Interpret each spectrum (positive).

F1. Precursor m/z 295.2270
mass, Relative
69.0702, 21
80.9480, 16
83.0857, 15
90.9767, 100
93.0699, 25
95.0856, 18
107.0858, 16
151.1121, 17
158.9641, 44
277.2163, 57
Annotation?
Ion C18H31O3+, likely [M+H]+ of C18H30O3; structure open. Observed at 5.7 min.
Peaks: 69.0702 C5H9+; 83.0857 C6H11+; 93.0699 C7H9+; 95.0856 C7H11+; 107.0858 C8H11+; 151.1121 C10H15O+; 277.2163 C18H29O2+

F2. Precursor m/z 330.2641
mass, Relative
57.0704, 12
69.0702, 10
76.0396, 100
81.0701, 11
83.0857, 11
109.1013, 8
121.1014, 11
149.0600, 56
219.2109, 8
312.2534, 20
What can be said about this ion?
Ion C18H36NO4+, likely [M+H]+ of C18H35NO4; structure open. Class: Carboxylic acids and derivatives. Observed at 5.6 min.
Possible structures for C18H35NO4 [M+H]+ (probability): 3-hydroxyhexadecanoyl glycine, CCCCCCCCCCCCCC(O)CC(=O)NCC(=O)O, p=0.28; none of these, p=0.72
Peaks: 57.0704 C4H9+; 69.0702 C5H9+; 76.0396 C2H6NO2+; 81.0701 C6H9+; 83.0857 C6H11+; 109.1013 C8H13+; 121.1014 C9H13+; 149.0600 C9H9O2+; 219.2109 C16H27+; 312.2534 C18H34NO3+

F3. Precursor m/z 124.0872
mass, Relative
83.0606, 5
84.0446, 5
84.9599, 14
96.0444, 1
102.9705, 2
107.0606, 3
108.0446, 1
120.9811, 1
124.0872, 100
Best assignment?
Ion formula probably C6H10N3+. The call may need more than this one scan. Observed at 5.7 min.

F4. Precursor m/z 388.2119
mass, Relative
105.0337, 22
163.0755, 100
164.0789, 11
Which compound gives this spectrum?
Ion formula probably C22H30NO5+. Observed at 5.6 min.
Peaks: 105.0337 C7H5O+; 163.0755 C10H11O2+

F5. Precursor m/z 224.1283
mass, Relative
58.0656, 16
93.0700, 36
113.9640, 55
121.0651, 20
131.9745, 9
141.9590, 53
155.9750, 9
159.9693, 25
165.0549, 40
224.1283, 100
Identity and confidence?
The ion is C12H18NO3+. Observed at 5.6 min.

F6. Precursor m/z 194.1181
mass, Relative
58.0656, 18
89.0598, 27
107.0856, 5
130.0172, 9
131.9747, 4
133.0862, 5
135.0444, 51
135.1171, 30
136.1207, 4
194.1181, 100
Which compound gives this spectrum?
Ion formula probably C11H16NO2+. Observed at 5.7 min.
Possible structures (probability): (3-carboxyphenyl)methyl-trimethylazanium, C[N+](C)(C)Cc1cccc(C(=O)O)c1 as [M]+, p=0.30; (4-carboxyphenyl)methyl-trimethylazanium, C[N+](C)(C)Cc1ccc(C(=O)O)cc1 as [M]+, p=0.17; 1,3-Benzodioxolylbutanamine, CCC(N)Cc1ccc2c(c1)OCO2 as [M+H]+, p=0.07; none of these, p=0.46
Peaks: 58.0656 C3H8N+; 107.0856 C8H11+; 135.0444 C8H7O2+; 135.1171 C10H15+; 194.1181 C11H16NO2+ precursor

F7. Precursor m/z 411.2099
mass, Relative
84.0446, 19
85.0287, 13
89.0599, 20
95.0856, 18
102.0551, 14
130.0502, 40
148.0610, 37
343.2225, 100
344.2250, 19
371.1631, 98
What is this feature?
Small ions: 148.0610 C5H10NO4+, 130.0502 C5H8NO3+, 102.0551 C4H8NO2+, 95.0856 C7H11+, 89.0599 C4H9O2+, 85.0287 C4H5O2+, 84.0446 C4H6NO+. No confident formula. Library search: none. Observed at 5.7 min.

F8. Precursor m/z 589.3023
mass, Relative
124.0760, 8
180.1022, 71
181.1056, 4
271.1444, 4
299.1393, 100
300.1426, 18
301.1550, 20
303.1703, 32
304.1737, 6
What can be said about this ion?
[M+H]+ of C33H40N4O6; a weak lead is C=CC1=C(C)C(Cc2[nH]c(Cc3[nH]c(C=C4NC(=O)C(C)=C4CC)c(C)c3CCC(=O)O)c(CCC(=O)O)c2C)NC1=O or something close to it. Observed at 5.7 min.
Peaks: 124.0760 C7H10NO+; 180.1022 C10H14NO2+; 271.1444 C16H19N2O2+; 299.1393 C17H19N2O3+; 301.1550 C17H21N2O3+; 303.1703 C17H23N2O3+

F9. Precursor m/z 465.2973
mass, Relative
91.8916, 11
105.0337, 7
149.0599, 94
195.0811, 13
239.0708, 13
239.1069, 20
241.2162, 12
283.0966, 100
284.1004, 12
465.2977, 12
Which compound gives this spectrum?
Ion formula probably C28H42NaO4+. This ion alone may not settle the call. Observed at 5.7 min.
Peaks: 105.0337 C7H5O+; 149.0599 C9H9O2+; 195.0811 C14H11O+; 239.1069 C16H15O2+; 241.2162 C15H29O2+; 465.2977 C28H42NaO4+ precursor

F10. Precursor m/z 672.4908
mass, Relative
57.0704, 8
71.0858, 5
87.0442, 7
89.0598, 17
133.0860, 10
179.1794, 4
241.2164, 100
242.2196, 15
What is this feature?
Small ions: 133.0860 C6H13O3+, 89.0598 C4H9O2+, 87.0442 C4H7O2+, 57.0704 C4H9+. No confident formula. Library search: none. Observed at 5.7 min.

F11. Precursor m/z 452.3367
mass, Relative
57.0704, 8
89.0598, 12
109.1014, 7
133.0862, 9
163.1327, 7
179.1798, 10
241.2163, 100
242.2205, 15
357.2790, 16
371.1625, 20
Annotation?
Ion C26H46NO5+, likely [M+NH4]+ of C26H42O5; structure open. A better scan would help confirm this. Observed at 5.7 min.
Possible structures for C26H42O5 [M+NH4]+ (probability): CC(=O)OC1CCC2(C)C(CCC3C2CC(O)C2(C)C(C(C)CCC(=O)O)CCC32)C1, p=0.18; CC(=O)OC1CCC2(C)C(C1)CC(O)C1C2CCC2(C)C(C(C)CCC(=O)O)CCC12, p=0.09; CC(=O)OC1CC2CC(O)CCC2(C)C2CCC3(C)C(C(C)CCC(=O)O)CCC3C12, p=0.09; CC(=O)OC1CC2C(CCC3CC(O)CCC32C)C2CCC(C(C)CCC(=O)O)C12C, p=0.05; none of these, p=0.59
Peaks: 57.0704 C4H9+; 109.1014 C8H13+; 163.1327 C8H19O3+; 179.1798 C13H23+; 241.2163 C15H29O2+; 357.2790 C24H37O2+

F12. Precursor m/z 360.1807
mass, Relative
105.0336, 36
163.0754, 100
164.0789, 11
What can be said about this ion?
[M+NH4]+ of C20H22O5; best candidate, uncertain: Di(propylene glycol) dibenzoate, CC(COCC(C)OC(=O)c1ccccc1)OC(=O)c1ccccc1. Observed at 5.7 min.
Possible structures for C20H22O5 [M+NH4]+ (probability): Di(propylene glycol) dibenzoate, CC(COCC(C)OC(=O)c1ccccc1)OC(=O)c1ccccc1, p=0.63; 2-(2-benzoyloxypropoxy)propyl benzoate, CC(COC(=O)c1ccccc1)OCC(C)OC(=O)c1ccccc1, p=0.14; 2-(1-benzoyloxypropan-2-yloxy)propyl benzoate, CC(COC(=O)c1ccccc1)OC(C)COC(=O)c1ccccc1, p=0.06; 3-(3-benzoyloxypropoxy)propyl benzoate, O=C(OCCCOCCCOC(=O)c1ccccc1)c1ccccc1, p=0.04; none of these, p=0.13
Peaks: 105.0336 C7H5O+; 163.0754 C10H11O2+

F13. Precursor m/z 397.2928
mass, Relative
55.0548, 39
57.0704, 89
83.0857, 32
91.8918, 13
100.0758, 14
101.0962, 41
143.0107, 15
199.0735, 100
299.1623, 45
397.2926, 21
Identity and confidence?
Small ions: 101.0962 C6H13O+, 100.0758 C5H10NO+, 83.0857 C6H11+, 57.0704 C4H9+, 55.0548 C4H7+. No confident formula. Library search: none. Observed at 5.6 min.

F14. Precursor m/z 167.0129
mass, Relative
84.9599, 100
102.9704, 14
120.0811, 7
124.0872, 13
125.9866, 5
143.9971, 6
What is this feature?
Likely inorganic or metal-containing ion. Observed at 5.7 min.

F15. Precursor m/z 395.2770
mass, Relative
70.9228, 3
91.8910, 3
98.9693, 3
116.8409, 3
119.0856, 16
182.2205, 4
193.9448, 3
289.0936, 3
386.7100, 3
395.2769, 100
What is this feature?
Ion formula probably C21H40NaO5+. This ion alone may not settle the call. Observed at 5.6 min.

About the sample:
Source: Homo sapiens
MS platform: Q Exactive
Study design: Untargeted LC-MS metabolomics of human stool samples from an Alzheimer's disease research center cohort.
Sample metadata: material: stool
Title: U19 Stanford ADRC Samples
